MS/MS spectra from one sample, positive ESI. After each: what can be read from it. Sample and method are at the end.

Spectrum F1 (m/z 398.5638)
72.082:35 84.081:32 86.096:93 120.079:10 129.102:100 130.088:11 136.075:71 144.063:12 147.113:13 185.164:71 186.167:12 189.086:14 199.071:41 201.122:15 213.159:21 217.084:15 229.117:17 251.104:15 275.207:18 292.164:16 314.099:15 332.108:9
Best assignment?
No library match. Formula: undetermined. By mass alone: 86.096 C5H12N+, 84.081 C5H10N+. Often a marker: 86.096 (leucine or isoleucine immonium), 84.081 (lysine or pipecolate immonium); isomers are possible. Elutes at 3.6 min.

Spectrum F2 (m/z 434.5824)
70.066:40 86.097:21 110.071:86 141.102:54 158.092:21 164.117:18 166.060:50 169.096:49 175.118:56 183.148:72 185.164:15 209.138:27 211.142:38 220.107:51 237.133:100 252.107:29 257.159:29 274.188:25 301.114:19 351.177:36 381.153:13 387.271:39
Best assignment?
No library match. Formula: undetermined. By mass alone: 164.117 C9H14N3+, 158.092 C6H12N3O2+, 86.097 C5H12N+. Often a marker: 86.097 (leucine or isoleucine immonium); isomers are possible. Elutes at 3.6 min.

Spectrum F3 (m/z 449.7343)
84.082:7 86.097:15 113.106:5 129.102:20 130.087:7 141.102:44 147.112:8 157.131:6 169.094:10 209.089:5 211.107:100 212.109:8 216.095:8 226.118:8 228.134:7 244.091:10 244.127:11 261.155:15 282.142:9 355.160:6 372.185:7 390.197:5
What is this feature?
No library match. Formula: undetermined. By mass alone: 147.112 C6H15N2O2+, 129.102 C6H13N2O+, 113.106 C6H13N2+, 86.097 C5H12N+. Often a marker: 86.097 (leucine or isoleucine immonium); isomers are possible. Elutes at 3.6 min.

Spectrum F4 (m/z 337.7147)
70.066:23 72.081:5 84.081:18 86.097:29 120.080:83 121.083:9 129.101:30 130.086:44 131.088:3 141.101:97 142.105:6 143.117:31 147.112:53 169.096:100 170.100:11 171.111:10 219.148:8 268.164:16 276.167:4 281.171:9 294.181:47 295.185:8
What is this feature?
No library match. Formula: undetermined. By mass alone: 120.080 C8H10N+, 86.097 C5H12N+, 84.081 C5H10N+, 72.081 C4H10N+. Often a marker: 120.080 (phenylalanine immonium), 86.097 (leucine or isoleucine immonium), 84.081 (lysine or pipecolate immonium); isomers are possible. Elutes at 3.7 min.

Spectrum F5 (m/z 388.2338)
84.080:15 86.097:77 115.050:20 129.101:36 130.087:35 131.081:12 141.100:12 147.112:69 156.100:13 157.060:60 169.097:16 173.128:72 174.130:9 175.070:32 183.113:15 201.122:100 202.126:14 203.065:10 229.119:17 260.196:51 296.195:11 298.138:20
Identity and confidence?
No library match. Ranked ion formulas (unconfirmed): C20H30N5O3+ 0.09. By mass alone: 157.060 C6H9N2O3+, 147.112 C6H15N2O2+, 131.081 C5H11N2O2+, 130.087 C6H12NO2+, 86.097 C5H12N+, 84.080 C5H10N+. Often a marker: 86.097 (leucine or isoleucine immonium), 84.080 (lysine or pipecolate immonium); isomers are possible. Elutes at 3.7 min.

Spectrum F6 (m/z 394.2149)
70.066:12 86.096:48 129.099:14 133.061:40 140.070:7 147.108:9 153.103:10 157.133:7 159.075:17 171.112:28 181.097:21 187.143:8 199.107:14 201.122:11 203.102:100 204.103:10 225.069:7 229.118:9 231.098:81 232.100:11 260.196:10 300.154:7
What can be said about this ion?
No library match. Formula: undetermined. By mass alone: 159.075 C6H11N2O3+, 157.133 C8H17N2O+, 86.096 C5H12N+. Often a marker: 86.096 (leucine or isoleucine immonium); isomers are possible. Elutes at 3.7 min.

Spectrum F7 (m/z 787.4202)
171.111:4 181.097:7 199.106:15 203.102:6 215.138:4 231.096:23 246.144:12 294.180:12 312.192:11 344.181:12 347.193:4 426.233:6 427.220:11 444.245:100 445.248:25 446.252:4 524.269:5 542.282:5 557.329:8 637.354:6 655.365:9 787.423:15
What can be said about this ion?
Ion C34H59N8O13+, likely [M+H]+ of C34H58N8O13; structure open. Estimated probability 0.89. Elutes at 3.7 min.
Peak assignments: 181.097 C9H13N2O2+; 203.102 C8H15N2O4+; 231.096 C9H15N2O5+; 294.180 C15H24N3O3+; 542.282 C24H40N5O9+; 655.365 C30H51N6O10+; 787.423 precursor

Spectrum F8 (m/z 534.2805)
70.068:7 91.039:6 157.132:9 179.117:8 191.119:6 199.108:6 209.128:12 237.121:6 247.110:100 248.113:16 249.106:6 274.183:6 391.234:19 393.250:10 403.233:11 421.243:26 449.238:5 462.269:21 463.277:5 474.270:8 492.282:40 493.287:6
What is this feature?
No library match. Formula: undetermined. By mass alone: 91.039 C3H7O3+. Elutes at 3.7 min.

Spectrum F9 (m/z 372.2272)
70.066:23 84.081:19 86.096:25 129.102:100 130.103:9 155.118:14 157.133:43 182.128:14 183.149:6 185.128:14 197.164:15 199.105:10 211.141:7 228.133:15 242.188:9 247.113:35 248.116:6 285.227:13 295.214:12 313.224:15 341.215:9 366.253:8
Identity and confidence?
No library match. Formula: undetermined. By mass alone: 157.133 C8H17N2O+, 155.118 C8H15N2O+, 86.096 C5H12N+, 84.081 C5H10N+, 70.066 C4H8N+. Often a marker: 86.096 (leucine or isoleucine immonium), 84.081 (lysine or pipecolate immonium), 70.066 (proline immonium); isomers are possible. Elutes at 3.8 min.

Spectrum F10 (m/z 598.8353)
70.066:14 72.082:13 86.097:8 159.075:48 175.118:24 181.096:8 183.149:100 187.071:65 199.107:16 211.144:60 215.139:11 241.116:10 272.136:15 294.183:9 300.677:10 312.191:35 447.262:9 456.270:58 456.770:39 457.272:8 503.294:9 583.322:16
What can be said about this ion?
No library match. Formula: undetermined. By mass alone: 159.075 C6H11N2O3+, 86.097 C5H12N+. Elutes at 3.8 min.

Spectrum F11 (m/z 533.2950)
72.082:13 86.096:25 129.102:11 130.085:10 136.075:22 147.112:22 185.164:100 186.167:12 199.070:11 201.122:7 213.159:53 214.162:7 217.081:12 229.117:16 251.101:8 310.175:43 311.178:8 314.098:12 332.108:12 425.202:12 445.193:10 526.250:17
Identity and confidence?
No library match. Formula: undetermined. By mass alone: 147.112 C6H15N2O2+, 86.096 C5H12N+. Often a marker: 86.096 (leucine or isoleucine immonium); isomers are possible. Elutes at 3.8 min.

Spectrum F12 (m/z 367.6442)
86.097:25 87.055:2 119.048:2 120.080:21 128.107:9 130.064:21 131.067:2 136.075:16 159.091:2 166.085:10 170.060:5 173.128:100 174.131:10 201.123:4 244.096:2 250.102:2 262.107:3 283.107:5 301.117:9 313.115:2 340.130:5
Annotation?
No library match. Formula: undetermined. By mass alone: 130.064 C9H8N+, 128.107 C7H14NO+, 120.080 C8H10N+, 86.097 C5H12N+. Often a marker: 130.064 (indole methylene), 120.080 (phenylalanine immonium), 86.097 (leucine or isoleucine immonium); isomers are possible. Elutes at 3.8 min.

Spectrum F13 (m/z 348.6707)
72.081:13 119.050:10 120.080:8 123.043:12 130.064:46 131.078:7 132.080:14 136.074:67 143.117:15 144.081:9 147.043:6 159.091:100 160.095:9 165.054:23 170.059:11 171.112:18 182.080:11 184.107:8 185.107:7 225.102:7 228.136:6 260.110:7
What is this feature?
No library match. Formula: undetermined. By mass alone: 132.080 C9H10N+, 130.064 C9H8N+, 120.080 C8H10N+, 72.081 C4H10N+. Often a marker: 130.064 (indole methylene); isomers are possible. Elutes at 3.8 min.

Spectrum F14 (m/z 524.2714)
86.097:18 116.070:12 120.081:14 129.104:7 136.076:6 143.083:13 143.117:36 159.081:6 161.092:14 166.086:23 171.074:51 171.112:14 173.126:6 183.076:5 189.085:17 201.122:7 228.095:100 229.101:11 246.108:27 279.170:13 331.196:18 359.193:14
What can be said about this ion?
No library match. Formula: undetermined. By mass alone: 161.092 C6H13N2O3+, 136.076 C8H10NO+, 120.081 C8H10N+, 116.070 C5H10NO2+. Elutes at 3.9 min.

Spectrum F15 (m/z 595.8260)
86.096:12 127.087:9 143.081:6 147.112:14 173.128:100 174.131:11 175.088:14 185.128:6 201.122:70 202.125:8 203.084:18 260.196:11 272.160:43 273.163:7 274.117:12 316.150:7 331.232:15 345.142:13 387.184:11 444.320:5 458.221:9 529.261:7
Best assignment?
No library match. Formula: undetermined. By mass alone: 147.112 C6H15N2O2+, 143.081 C6H11N2O2+, 127.087 C6H11N2O+, 86.096 C5H12N+. Elutes at 4.0 min.

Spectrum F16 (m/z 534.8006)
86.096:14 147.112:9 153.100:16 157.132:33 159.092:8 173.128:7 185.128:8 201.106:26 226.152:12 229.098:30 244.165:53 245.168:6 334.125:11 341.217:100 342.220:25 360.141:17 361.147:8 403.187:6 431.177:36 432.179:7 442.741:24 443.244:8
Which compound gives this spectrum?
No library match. Formula: undetermined. By mass alone: 147.112 C6H15N2O2+, 86.096 C5H12N+. Elutes at 4.0 min.

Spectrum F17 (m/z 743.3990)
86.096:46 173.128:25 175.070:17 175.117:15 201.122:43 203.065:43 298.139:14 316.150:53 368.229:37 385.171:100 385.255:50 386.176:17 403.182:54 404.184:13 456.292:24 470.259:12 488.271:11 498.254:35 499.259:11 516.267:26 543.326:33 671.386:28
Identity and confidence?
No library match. Formula: undetermined. By mass alone: 86.096 C5H12N+. Often a marker: 86.096 (leucine or isoleucine immonium); isomers are possible. Elutes at 4.1 min.

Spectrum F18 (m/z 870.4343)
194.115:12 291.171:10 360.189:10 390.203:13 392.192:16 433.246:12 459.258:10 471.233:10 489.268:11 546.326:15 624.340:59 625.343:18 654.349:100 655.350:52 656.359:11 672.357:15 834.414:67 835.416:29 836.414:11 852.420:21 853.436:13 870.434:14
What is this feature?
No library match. Formula: undetermined. Precursor loses H2O to 852.420, 2 H2O to 834.414, C12H20O10 to 546.326. Elutes at 4.1 min.

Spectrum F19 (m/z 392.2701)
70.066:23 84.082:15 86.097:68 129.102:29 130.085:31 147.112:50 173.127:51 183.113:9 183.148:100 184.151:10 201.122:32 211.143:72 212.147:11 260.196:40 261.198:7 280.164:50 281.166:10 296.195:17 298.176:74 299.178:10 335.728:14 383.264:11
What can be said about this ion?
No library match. Formula: undetermined. By mass alone: 147.112 C6H15N2O2+, 86.097 C5H12N+, 70.066 C4H8N+. Often a marker: 86.097 (leucine or isoleucine immonium), 70.066 (proline immonium); isomers are possible. Elutes at 4.1 min.

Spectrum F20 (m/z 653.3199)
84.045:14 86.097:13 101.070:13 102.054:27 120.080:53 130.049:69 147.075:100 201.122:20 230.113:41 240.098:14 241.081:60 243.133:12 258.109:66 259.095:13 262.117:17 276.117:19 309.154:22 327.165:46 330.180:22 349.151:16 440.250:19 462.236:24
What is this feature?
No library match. Formula: undetermined. By mass alone: 147.075 C5H11N2O3+, 130.049 C5H8NO3+, 120.080 C8H10N+, 102.054 C4H8NO2+, 101.070 C4H9N2O+, 84.045 C4H6NO+. Often a marker: 120.080 (phenylalanine immonium); isomers are possible. Elutes at 4.1 min.

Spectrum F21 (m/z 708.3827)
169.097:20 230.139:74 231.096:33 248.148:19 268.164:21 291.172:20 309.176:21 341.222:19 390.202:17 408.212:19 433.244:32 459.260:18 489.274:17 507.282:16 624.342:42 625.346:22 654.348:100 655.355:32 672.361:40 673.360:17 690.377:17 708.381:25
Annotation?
Tentative composition C34H54N5O11+. Estimated probability 0.52. Elutes at 4.1 min.
Peak assignments: 169.097 C8H13N2O2+; 231.096 C9H15N2O5+; 248.148 C11H22NO5+; 268.164 C13H22N3O3+; 291.172 C21H23O+; 309.176 C11H25N4O6+; 341.222 C21H29N2O2+; 408.212 C20H30N3O6+; 459.260 C24H35N4O5+; 489.274 C18H41N4O11+; 507.282 C25H39N4O7+; 654.348 C34H48N5O8+ (loss of 3 H2O); 655.355 C31H51N4O11+ (loss of C3H3N); 672.361 C34H50N5O9+ (loss of 2 H2O); 708.381 precursor

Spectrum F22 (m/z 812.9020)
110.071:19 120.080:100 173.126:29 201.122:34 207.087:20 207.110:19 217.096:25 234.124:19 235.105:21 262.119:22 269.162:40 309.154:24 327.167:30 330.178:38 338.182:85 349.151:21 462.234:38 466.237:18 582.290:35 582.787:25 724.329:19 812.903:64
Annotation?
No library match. Formula: undetermined. By mass alone: 120.080 C8H10N+, 110.071 C5H8N3+. Often a marker: 120.080 (phenylalanine immonium), 110.071 (histidine immonium); isomers are possible. Elutes at 4.2 min.

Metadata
Source given for the study: food metagenome
Instrument: maXis
Method: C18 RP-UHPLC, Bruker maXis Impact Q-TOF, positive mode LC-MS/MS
Extract: ethanol
Material: food and beverage
Study: Global Foodomics dataset 3500
